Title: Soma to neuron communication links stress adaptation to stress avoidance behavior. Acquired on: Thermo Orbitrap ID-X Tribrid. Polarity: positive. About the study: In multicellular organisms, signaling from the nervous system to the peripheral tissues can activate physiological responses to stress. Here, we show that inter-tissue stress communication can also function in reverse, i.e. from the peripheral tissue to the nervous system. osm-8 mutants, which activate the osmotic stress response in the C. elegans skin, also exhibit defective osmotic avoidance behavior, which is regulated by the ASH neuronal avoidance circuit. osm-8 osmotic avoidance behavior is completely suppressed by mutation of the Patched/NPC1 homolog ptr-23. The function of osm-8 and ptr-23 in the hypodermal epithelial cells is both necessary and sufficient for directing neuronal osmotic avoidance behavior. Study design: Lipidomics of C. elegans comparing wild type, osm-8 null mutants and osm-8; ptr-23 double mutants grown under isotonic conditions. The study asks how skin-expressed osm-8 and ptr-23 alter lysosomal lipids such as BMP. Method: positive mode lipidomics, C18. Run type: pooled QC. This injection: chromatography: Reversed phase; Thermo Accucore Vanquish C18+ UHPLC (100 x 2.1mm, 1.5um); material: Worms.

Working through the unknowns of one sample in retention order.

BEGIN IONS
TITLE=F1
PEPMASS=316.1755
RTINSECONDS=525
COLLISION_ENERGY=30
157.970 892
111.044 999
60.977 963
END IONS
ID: Best ion formula, uncertain: C15H26NO6+. A better scan would help confirm this. The spectrum may be mixed.

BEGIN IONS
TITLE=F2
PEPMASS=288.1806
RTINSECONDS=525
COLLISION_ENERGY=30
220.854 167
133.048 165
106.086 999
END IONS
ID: Best ion formula, uncertain: C14H26NO5+. (p = 0.64) The spectrum may be mixed.
Annotated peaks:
- 106.086 = C4H12NO2+ (C10H14O3 lost)

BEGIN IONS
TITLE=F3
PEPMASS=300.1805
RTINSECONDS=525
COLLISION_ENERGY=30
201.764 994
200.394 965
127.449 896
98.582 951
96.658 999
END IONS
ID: The ion is C15H26NO5+. A better scan would help confirm this. Some main peaks are unassigned, so the spectrum may be mixed.

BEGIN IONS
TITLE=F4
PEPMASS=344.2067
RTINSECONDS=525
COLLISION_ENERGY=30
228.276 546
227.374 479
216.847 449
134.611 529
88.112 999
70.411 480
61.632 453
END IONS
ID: Best ion formula, uncertain: C17H30NO6+. This ion alone may not settle the call. Some main peaks are unassigned, so the spectrum may be mixed. The spectrum may be mixed.

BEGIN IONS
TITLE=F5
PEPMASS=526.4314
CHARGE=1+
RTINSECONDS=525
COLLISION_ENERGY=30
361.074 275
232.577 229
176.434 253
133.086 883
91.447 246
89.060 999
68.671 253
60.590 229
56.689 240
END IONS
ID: Best ion formula, uncertain: C27H60NO8+. (p = 0.51)

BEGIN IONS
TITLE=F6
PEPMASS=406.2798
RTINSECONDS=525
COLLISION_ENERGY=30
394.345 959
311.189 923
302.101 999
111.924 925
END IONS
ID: Best ion formula, uncertain: C20H40NO7+. This ion alone may not settle the call. Some main peaks are unassigned, so the spectrum may be mixed. The spectrum may be mixed.

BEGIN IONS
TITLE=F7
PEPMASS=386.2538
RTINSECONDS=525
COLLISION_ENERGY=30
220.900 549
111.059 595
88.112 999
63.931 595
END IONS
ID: The ion is C20H36NO6+. A better scan would help confirm this. Some main peaks are unassigned, so the spectrum may be mixed. The spectrum may be mixed.

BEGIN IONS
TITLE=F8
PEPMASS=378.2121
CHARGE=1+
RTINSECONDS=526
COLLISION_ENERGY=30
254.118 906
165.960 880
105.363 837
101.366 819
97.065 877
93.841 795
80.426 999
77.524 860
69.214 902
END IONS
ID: The ion is C17H32NO8+. A better scan would help confirm this. Some main peaks are unassigned, so the spectrum may be mixed.

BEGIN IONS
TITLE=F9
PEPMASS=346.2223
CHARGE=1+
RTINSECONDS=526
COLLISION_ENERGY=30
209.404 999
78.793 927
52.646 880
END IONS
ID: Best ion formula, uncertain: C17H32NO6+. A better scan would help confirm this. Some main peaks are unassigned, so the spectrum may be mixed.

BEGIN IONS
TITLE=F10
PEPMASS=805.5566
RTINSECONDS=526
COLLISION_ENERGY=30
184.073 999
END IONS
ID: [M+H]+ of PC 38:7, C46H78NO8P. The selected precursor is its M+1 isotope peak. (p = 0.92)

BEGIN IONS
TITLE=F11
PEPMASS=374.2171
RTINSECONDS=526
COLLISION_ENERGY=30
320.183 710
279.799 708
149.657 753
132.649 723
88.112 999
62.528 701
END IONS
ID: Best ion formula, uncertain: C18H32NO7+. A better scan would help confirm this. Some main peaks are unassigned, so the spectrum may be mixed. The spectrum may be mixed.

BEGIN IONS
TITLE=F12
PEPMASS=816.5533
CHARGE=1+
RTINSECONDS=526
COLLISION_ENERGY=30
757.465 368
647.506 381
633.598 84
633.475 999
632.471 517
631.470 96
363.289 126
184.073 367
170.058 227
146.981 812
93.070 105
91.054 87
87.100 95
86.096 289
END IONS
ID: Best ion formula, uncertain: C47H79NO8P+. The spectrum may be mixed.
Annotated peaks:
- 86.096 = C5H12N+
- 91.054 = C7H7+
- 93.070 = C7H9+
- 170.058 = C4H13NO4P+
- 184.073 = C5H15NO4P+
- 363.289 = C23H39O3+
- 633.475 = C41H63NO4+•
- 633.598 = C45H77O+ (C2H2NO7P lost)
- 647.506 = C46H65NO+•

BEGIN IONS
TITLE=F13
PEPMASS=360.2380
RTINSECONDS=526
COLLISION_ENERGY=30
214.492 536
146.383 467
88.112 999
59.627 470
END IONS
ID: Best ion formula, uncertain: C18H34NO6+. A better scan would help confirm this. Some main peaks are unassigned, so the spectrum may be mixed.

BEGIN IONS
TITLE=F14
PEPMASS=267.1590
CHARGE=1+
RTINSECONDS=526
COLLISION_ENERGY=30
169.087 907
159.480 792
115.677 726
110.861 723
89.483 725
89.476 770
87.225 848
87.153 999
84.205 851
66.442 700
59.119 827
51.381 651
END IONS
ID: Best ion formula, uncertain: C15H23O4+. A better scan would help confirm this. Some main peaks are unassigned, so the spectrum may be mixed.

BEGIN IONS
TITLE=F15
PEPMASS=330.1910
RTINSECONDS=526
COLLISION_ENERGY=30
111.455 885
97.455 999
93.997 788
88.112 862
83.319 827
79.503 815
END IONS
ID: Best ion formula, uncertain: C16H28NO6+. A better scan would help confirm this. Some main peaks are unassigned, so the spectrum may be mixed. The spectrum may be mixed.

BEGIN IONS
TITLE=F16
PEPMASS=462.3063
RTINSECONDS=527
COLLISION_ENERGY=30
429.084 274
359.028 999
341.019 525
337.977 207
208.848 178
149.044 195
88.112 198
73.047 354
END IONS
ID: Reads as siloxane background ion. (p = 0.95) The spectrum may be mixed.

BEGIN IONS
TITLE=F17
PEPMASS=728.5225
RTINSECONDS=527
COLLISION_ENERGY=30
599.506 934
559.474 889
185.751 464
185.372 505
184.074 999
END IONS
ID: Ion C40H75NO8P+, likely [M+H]+ of C40H74NO8P; structure open.

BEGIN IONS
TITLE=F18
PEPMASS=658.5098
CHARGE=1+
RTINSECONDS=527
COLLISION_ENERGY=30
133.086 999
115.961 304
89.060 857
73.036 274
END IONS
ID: Ion C33H72NO11+, likely [M+NH4]+ of C33H68O11; structure open. (p = 0.72).
Ranked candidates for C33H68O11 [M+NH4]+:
- C13-Alcohol-10-ethoxylate, CCCCCCCCCCCCCOCCOCCOCCOCCOCCOCCOCCOCCOCCOCCO: 0.26
- other: 0.74
Annotated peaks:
- 89.060 = C4H9O2+
- 133.086 = C6H13O3+

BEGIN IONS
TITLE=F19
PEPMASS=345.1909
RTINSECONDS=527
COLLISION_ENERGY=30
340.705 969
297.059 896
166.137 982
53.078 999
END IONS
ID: Best ion formula, uncertain: C17H29O7+. This ion alone may not settle the call. Some main peaks are unassigned, so the spectrum may be mixed.

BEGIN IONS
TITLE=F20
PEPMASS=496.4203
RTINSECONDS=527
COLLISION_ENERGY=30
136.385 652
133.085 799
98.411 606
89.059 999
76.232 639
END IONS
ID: Tentatively 3,6,9,12,15,18-Hexaoxadotriacontan-1-ol, CCCCCCCCCCCCCCOCCOCCOCCOCCOCCOCCO or a related isomer (C26H54O7, [M+NH4]+). Some main peaks are unassigned, so the spectrum may be mixed.

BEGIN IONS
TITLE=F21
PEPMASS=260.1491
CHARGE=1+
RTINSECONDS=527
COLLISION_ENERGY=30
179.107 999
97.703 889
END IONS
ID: Best ion formula, uncertain: C12H22NO5+. A better scan would help confirm this. (p = 0.79).
Annotated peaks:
- 179.107 = C11H15O2+ (CH7NO3 lost)

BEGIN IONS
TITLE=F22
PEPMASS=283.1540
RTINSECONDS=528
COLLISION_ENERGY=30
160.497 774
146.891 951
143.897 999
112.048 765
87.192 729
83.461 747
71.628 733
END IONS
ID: Best ion formula, uncertain: C15H23O5+. A better scan would help confirm this. Some main peaks are unassigned, so the spectrum may be mixed. The spectrum may be mixed.

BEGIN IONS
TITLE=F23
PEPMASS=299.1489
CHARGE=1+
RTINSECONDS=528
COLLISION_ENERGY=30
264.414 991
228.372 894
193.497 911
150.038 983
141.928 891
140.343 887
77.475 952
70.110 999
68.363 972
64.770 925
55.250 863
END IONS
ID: Best ion formula, uncertain: C15H23O6+. This ion alone may not settle the call. Some main peaks are unassigned, so the spectrum may be mixed.

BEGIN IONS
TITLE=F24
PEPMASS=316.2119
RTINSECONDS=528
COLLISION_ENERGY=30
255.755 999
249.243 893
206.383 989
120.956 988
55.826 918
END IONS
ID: Best ion formula, uncertain: C16H30NO5+. A better scan would help confirm this. Some main peaks are unassigned, so the spectrum may be mixed. The spectrum may be mixed.

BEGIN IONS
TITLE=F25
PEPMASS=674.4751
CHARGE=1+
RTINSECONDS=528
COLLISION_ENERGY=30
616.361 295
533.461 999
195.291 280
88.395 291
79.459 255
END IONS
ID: Best ion formula, uncertain: C36H69NO8P+. A better scan would help confirm this. Some main peaks are unassigned, so the spectrum may be mixed.

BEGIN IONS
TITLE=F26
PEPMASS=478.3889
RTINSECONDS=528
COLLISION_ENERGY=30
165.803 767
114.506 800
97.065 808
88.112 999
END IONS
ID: The ion is C29H52NO4+. Likely class: Steroids and steroid derivatives. (p = 0.90) The spectrum may be mixed.
Annotated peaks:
- 97.065 = C6H9O+

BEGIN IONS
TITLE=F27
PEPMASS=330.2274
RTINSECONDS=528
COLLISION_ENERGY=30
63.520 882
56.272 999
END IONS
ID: Best ion formula, uncertain: C17H32NO5+. A better scan would help confirm this. Some main peaks are unassigned, so the spectrum may be mixed.

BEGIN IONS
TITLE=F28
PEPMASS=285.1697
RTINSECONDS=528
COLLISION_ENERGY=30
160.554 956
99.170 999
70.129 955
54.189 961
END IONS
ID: Best ion formula, uncertain: C15H25O5+. This ion alone may not settle the call. Some main peaks are unassigned, so the spectrum may be mixed.

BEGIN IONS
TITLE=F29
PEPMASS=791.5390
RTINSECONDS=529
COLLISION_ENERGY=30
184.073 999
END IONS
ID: Best ion formula, uncertain: C43H78NNaO8P+. Likely class: Glycerophospholipids. The selected precursor is its M+1 isotope peak. (p = 0.85)
